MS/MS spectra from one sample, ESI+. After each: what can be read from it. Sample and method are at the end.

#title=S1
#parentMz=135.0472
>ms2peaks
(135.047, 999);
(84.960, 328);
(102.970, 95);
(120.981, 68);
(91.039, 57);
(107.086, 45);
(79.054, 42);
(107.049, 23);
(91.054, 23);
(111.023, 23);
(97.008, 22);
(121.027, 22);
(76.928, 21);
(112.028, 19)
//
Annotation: Best ion formula, uncertain: C5H11O2S+. Possibly formed in the source. Retention 47 s.

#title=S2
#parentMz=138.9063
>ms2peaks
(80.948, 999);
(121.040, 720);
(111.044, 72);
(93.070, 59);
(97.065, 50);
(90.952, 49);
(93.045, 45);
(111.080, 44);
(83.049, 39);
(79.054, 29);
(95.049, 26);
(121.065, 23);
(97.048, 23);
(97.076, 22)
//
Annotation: Not annotated. Retention 39 s.

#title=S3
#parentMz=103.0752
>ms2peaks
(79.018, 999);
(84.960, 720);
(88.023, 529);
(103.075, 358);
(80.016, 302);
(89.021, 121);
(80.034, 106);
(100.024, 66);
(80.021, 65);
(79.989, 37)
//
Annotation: Best ion formula, uncertain: C5H11O2+. This ion alone may not settle the call. Some main peaks are unassigned, so the spectrum may be mixed. Retention 85 s.

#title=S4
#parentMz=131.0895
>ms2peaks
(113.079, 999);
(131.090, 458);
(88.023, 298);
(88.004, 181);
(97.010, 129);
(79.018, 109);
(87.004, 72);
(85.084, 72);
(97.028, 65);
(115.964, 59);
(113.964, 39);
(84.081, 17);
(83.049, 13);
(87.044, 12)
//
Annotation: Composition C6H12NO2+; not identified further. What was isolated is the M+1 isotope of that ion. Retention 69 s.

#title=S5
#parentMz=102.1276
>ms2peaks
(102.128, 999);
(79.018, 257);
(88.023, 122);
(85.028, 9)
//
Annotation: Best ion formula, uncertain: C6H16N+. Retention 53 s.

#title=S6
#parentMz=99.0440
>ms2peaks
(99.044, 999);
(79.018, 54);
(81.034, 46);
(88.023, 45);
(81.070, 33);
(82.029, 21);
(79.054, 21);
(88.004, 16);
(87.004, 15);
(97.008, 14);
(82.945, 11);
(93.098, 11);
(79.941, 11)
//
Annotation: Likely formula C5H6O2 ([M+H]+, ion C5H7O2+). Retention 70 s.

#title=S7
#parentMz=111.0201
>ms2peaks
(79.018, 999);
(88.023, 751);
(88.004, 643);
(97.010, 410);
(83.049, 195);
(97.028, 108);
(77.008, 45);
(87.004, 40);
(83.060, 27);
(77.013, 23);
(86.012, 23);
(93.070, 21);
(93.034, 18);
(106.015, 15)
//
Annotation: Unknown. Retention 63 s.

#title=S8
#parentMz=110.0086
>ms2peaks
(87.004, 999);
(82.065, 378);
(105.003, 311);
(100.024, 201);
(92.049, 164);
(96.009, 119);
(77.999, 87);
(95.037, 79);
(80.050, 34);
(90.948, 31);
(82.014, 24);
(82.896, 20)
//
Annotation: Reads as magnesium adduct ion (MgC3H4NO2+). Retention 50 s.

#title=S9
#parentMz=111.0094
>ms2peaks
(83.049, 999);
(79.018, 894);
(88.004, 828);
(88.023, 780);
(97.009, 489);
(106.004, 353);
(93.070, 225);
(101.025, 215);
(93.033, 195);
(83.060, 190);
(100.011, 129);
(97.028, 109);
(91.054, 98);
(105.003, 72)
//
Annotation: Fragments with one fitting formula: 79.018 C5H3O+. Retention 37 s.

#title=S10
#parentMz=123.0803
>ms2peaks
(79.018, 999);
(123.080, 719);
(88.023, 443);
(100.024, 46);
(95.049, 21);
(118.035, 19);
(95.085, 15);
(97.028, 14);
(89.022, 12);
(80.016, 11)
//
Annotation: Likely formula C8H10O ([M+H]+, ion C8H11O+). This scan alone may not settle the call. Retention 54 s.
Peak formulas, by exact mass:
123.080 = C8H11O+ precursor
79.018 = C5H3O+ (C3H8 lost)

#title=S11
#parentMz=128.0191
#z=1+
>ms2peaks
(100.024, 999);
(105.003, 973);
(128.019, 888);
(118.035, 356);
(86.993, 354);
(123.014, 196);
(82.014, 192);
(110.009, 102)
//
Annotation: Reads as magnesium adduct ion (MgC3H6NO3+). Retention 36 s.

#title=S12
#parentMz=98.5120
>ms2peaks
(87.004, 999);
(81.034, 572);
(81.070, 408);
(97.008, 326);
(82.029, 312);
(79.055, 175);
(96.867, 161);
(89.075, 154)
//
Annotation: Not annotated. Retention 58 s.

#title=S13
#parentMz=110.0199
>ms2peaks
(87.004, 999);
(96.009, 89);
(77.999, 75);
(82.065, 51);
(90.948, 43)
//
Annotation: Reads as magnesium adduct ion (MgC2H4N3O+). This scan alone may not settle the call. Retention 101 s.

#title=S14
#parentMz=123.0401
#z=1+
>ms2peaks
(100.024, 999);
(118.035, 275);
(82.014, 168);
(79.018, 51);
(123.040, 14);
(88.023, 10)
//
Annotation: Reads as magnesium adduct ion (MgC4H7N2O+). Retention 33 s.

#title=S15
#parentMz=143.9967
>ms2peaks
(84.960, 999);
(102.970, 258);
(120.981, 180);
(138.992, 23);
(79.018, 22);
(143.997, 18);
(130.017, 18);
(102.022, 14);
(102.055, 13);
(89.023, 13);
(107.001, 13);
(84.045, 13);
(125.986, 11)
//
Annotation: Reads as calcium adduct ion (CaC4H5N2Na+). Retention 50 s.

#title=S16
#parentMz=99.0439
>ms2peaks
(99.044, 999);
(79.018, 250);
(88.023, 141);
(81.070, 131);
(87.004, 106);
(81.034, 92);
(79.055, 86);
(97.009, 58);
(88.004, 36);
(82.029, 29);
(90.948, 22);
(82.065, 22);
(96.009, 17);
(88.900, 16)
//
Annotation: Likely formula C5H6O2 ([M+H]+, ion C5H7O2+). Retention 30 s.

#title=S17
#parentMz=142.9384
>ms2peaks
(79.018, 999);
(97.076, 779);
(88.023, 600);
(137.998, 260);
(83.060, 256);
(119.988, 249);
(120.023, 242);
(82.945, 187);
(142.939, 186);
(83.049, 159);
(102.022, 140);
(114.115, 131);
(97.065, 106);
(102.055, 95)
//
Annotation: Unassigned. Retention 40 s.

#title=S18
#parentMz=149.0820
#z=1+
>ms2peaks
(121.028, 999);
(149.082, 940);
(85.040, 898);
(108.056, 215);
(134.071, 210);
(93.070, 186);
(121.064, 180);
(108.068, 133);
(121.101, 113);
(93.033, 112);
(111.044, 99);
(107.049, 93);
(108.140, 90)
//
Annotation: Fragments with one fitting formula: 134.071 C7H8N3+, 121.064 C8H9O+, 108.056 C5H6N3+, 107.049 C7H7O+, 93.070 C7H9+, 93.033 C6H5O+. Retention 28 s.

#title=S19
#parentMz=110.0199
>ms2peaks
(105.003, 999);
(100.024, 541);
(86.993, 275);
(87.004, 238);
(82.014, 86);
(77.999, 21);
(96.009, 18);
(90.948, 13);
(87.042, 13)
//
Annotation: Reads as magnesium adduct ion (MgC2H4N3O+). This scan alone may not settle the call. Retention 33 s.

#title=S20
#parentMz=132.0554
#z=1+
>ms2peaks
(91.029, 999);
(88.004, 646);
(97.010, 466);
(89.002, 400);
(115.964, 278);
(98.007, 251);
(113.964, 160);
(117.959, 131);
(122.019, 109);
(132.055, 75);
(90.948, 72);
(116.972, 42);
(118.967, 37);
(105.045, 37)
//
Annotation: Best ion formula, uncertain: C7H6N3+. The call may need more than this one scan. Some main peaks are unassigned, so the spectrum may be mixed. Retention 29 s.

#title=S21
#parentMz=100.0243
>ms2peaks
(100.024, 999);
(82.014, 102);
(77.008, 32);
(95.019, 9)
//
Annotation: Reads as magnesium adduct ion (MgC2H6NO2+). Retention 37 s.

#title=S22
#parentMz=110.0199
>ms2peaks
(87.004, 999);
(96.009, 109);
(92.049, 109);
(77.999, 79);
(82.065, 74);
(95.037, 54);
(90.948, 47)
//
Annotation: Reads as magnesium adduct ion (MgC2H4N3O+). This scan alone may not settle the call. Retention 57 s.

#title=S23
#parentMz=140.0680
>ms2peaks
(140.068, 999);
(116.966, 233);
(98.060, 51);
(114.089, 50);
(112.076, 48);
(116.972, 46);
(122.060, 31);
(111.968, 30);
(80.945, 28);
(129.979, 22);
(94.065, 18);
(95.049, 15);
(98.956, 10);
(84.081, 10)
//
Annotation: Likely inorganic or metal-containing ion. Retention 30 s.

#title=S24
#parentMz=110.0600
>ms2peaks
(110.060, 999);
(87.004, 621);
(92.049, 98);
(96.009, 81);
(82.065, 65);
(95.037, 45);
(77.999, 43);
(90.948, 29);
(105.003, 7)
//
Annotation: Likely formula C6H7NO ([M+H]+, ion C6H8NO+). Retention 56 s.

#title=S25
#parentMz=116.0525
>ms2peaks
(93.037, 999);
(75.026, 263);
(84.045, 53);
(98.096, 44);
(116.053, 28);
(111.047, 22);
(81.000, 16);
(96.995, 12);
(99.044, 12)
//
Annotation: Reads as aluminium adduct ion (AlC3H9N2O+). Retention 72 s.

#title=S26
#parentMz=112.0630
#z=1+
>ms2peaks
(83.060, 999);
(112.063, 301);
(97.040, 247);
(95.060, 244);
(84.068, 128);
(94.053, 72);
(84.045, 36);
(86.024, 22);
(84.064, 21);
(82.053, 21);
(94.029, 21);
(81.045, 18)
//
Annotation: Precursor loses CO to 84.068. Fragments with one fitting formula: 97.040 C4H5N2O+, 95.060 C5H7N2+, 83.060 C4H7N2+. Retention 17 s.

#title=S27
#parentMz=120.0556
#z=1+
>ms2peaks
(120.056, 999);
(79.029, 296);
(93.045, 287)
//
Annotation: Composition C6H6N3+; not identified further. Retention 4 s.
Peak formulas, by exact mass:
120.056 = C6H6N3+ precursor
93.045 = C5H5N2+ (HCN lost)
79.029 = C4H3N2+ (C2H3N lost)

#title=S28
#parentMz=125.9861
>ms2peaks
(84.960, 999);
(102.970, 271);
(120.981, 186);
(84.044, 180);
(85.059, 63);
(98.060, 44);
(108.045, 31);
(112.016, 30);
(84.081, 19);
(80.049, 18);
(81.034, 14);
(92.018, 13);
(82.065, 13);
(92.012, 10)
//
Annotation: Reads as calcium adduct ion (CaC3H4NO2+). Retention 56 s.

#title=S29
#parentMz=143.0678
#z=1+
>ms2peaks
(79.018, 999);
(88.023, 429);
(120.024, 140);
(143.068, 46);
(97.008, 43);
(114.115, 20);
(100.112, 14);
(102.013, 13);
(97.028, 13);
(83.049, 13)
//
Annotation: Composition C5H12NaO3+; not identified further. This ion alone may not settle the call. Some main peaks are unassigned, so the spectrum may be mixed. Retention 69 s.

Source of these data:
Instrument: Q Exactive
Study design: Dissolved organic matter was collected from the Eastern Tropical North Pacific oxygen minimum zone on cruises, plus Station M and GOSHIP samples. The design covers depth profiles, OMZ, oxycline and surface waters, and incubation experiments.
Run type: pooled QC
Method: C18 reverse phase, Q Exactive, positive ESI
Study: Lab ETNP 2017 and 2018
Repository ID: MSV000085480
